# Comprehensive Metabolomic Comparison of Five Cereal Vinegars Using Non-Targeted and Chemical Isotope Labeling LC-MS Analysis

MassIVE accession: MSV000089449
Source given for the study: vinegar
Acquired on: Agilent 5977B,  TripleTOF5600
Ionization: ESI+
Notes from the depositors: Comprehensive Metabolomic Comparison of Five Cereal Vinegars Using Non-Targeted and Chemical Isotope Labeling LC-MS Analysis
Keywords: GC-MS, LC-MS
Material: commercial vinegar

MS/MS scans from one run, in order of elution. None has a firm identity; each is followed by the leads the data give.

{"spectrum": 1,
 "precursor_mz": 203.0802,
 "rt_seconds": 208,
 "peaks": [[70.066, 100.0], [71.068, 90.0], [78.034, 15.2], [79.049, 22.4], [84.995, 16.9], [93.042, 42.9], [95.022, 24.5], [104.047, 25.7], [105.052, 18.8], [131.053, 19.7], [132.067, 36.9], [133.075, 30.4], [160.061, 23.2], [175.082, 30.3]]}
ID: Tentative composition C11H11N2O2+. A better scan would help confirm this. Much of the strong signal is not assigned to this ion.

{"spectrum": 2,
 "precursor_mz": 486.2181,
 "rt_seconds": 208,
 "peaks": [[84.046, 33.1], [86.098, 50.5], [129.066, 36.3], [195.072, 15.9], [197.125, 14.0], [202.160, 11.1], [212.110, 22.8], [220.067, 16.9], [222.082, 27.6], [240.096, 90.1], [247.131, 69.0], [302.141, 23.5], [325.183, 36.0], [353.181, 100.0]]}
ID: Likely formula C20H31N5O9 ([M+H]+, ion C20H32N5O9+). Class: Polypeptides.
Peak formulas, by exact mass: 302.141 = C17H20NO4+ (loss of C3H12N4O5) | 247.131 = C10H19N2O5+ | 220.067 = C5H10N5O5+ | 202.160 = C14H20N+ | 197.125 = C5H17N4O4+ | 195.072 = C4H11N4O5+ | 129.066 = C5H9N2O2+ | 84.046 = C4H6NO+
Candidates for C20H31N5O9 [M+H]+, with the chance of each: CCC(C)C(NC(=O)C(CCC(N)=O)NC(=O)C1CCC(=O)N1)C(=O)NC(CC(=O)O)C(=O)O (in silico) (0.14) | something else (0.86)

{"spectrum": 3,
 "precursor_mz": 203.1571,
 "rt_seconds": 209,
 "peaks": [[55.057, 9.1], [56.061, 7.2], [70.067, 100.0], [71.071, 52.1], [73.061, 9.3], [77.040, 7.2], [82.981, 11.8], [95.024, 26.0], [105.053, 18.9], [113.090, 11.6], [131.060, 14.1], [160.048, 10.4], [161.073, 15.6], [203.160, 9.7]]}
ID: By mass alone: 77.040 C6H5+.
